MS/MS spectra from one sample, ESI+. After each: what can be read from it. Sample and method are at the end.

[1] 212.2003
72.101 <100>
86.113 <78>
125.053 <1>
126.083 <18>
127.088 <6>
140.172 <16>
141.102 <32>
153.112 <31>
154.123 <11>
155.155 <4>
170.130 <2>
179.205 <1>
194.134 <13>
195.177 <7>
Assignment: Tentative composition C13H26NO+. Much of the strong signal is not assigned to this ion. Observed at 1813 s.

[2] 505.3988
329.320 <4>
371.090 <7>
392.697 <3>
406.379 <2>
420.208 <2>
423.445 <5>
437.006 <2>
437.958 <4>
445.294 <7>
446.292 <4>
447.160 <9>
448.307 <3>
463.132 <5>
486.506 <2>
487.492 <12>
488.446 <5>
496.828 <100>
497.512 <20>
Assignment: Tentative composition C30H53N2O4+. This scan alone may not settle the call. Much of the strong signal is not assigned to this ion. Observed at 1827 s.

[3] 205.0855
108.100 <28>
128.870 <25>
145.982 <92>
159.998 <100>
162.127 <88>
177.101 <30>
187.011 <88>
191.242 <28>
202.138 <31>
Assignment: Tentative composition C12H13O3+. This scan alone may not settle the call. Observed at 1828 s.

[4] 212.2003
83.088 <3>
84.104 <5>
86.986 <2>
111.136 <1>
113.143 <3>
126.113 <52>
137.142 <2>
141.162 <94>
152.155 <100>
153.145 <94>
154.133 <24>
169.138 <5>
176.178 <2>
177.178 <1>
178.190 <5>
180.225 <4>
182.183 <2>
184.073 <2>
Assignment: Tentative composition C13H26NO+. Much of the strong signal is not assigned to this ion. Observed at 1834 s.

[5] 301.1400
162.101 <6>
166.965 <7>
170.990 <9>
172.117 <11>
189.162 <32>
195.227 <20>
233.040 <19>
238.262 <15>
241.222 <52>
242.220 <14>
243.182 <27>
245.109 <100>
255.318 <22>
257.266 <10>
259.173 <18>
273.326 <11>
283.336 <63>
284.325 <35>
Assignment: Tentative composition C16H22NaO4+. This scan alone may not settle the call. Observed at 1838 s.

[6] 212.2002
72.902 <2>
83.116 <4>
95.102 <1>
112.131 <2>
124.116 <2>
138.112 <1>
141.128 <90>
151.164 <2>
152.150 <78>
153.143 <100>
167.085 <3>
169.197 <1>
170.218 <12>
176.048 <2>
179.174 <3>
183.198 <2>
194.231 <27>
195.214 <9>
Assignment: Tentative composition C13H26NO+. This scan alone may not settle the call. Much of the strong signal is not assigned to this ion. Observed at 1854 s.

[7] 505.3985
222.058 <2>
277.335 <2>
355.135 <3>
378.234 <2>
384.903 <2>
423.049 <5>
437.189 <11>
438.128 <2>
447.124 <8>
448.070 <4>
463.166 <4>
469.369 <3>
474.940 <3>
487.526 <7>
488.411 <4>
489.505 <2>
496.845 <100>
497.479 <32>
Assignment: Tentative composition C30H53N2O4+. This scan alone may not settle the call. Much of the strong signal is not assigned to this ion. Observed at 1868 s.

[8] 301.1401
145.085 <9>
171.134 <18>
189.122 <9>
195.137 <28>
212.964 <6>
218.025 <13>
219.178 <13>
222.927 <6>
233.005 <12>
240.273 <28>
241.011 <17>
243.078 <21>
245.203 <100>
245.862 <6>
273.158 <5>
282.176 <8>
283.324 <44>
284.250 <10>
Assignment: Tentative composition C16H22NaO4+. This scan alone may not settle the call. Observed at 1879 s.

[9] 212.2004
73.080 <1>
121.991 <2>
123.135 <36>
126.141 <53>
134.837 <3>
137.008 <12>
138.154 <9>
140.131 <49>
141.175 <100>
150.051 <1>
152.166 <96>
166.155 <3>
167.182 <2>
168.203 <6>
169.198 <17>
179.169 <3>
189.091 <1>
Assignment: Tentative composition C13H26NO+. Much of the strong signal is not assigned to this ion. Observed at 1885 s.

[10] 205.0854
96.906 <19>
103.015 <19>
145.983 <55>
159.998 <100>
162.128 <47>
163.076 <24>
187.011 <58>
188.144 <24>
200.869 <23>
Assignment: Tentative composition C12H13O3+. This scan alone may not settle the call. Observed at 1885 s.

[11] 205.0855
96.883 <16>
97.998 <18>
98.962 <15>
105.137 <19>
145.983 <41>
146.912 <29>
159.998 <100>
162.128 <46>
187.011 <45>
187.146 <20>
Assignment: Tentative composition C12H13O3+. This scan alone may not settle the call. Observed at 1905 s.

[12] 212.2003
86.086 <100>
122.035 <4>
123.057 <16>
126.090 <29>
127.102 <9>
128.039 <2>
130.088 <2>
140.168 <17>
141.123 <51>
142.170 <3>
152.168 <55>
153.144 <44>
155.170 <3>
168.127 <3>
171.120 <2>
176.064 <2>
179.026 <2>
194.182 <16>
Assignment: Tentative composition C13H26NO+. Much of the strong signal is not assigned to this ion. Observed at 1915 s.

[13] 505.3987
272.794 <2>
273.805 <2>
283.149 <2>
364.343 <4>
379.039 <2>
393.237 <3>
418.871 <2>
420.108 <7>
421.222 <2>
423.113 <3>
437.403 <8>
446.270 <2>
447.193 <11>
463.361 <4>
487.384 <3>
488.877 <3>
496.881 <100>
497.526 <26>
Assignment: Tentative composition C30H53N2O4+. This scan alone may not settle the call. Much of the strong signal is not assigned to this ion. Observed at 1919 s.

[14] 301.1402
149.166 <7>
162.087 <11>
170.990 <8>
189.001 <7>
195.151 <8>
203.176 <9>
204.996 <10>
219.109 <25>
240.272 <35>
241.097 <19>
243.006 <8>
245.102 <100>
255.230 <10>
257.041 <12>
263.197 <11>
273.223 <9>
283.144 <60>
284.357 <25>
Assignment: Tentative composition C16H22NaO4+. This scan alone may not settle the call. Observed at 1920 s.

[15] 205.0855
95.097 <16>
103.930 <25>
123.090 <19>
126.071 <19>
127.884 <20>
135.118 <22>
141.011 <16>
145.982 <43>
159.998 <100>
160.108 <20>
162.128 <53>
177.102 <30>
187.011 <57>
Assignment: Tentative composition C12H13O3+. This scan alone may not settle the call. Observed at 1925 s.

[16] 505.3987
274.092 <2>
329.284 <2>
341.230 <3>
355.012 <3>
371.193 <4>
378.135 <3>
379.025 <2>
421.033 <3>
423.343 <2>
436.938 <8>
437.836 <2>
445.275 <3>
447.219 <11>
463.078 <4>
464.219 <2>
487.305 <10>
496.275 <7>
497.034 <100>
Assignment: Tentative composition C30H53N2O4+. This scan alone may not settle the call. Much of the strong signal is not assigned to this ion. Observed at 1939 s.

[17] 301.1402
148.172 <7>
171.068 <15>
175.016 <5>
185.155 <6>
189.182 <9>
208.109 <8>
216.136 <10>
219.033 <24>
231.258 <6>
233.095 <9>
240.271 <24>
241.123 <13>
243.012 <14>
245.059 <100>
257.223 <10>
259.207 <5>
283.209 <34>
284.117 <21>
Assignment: Tentative composition C16H22NaO4+. This scan alone may not settle the call. Observed at 1940 s.

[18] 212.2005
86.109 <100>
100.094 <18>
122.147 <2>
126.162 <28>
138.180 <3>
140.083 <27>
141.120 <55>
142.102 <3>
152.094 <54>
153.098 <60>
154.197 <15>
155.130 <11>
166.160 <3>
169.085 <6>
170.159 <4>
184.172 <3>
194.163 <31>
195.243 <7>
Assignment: Tentative composition C13H26NO+. Much of the strong signal is not assigned to this ion. Observed at 1956 s.

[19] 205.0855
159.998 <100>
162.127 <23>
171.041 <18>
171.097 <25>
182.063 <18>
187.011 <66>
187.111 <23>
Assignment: Tentative composition C12H13O3+. This scan alone may not settle the call. Observed at 1956 s.

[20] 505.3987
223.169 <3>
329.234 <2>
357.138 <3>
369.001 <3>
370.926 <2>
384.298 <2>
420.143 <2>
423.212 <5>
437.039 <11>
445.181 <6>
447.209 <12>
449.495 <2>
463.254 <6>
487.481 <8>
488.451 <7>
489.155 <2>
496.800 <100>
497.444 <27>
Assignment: Tentative composition C30H53N2O4+. This scan alone may not settle the call. Much of the strong signal is not assigned to this ion. Observed at 1959 s.

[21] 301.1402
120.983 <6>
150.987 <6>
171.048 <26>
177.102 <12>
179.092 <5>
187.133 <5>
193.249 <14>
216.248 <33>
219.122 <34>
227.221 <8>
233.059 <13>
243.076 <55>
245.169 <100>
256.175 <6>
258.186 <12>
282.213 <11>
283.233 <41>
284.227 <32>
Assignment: Tentative composition C16H22NaO4+. This scan alone may not settle the call. Observed at 1960 s.

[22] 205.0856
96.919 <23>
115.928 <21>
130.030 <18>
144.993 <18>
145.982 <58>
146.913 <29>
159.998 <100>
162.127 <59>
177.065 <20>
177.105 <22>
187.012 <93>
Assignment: Tentative composition C12H13O3+. This scan alone may not settle the call. Observed at 1976 s.

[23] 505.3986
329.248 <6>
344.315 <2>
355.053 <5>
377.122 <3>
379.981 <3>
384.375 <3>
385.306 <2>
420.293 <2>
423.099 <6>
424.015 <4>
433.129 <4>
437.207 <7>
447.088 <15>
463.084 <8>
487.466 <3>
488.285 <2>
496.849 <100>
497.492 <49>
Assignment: Tentative composition C30H53N2O4+. This scan alone may not settle the call. Much of the strong signal is not assigned to this ion. Observed at 1980 s.

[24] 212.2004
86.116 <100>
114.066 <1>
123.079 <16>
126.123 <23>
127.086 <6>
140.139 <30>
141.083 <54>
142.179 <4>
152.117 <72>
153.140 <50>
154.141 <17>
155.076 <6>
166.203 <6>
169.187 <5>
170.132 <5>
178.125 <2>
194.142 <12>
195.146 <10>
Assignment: Tentative composition C13H26NO+. This scan alone may not settle the call. Much of the strong signal is not assigned to this ion. Observed at 1996 s.

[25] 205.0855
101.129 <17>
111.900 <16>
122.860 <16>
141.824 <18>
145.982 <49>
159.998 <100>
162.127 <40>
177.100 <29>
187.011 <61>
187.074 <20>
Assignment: Composition C12H13O3+; not identified further. This scan alone may not settle the call. Observed at 1997 s.

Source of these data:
Sample origin: Homo sapiens
MS platform: LTQ Velos ETD
Study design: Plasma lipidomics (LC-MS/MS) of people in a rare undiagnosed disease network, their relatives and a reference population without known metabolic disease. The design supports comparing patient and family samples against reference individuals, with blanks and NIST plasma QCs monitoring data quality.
Sample metadata: material: blood plasma; clinical group: undiagnosed disease network participant (proband or relative); method: LC-MS/MS lipidomics positive mode
Title: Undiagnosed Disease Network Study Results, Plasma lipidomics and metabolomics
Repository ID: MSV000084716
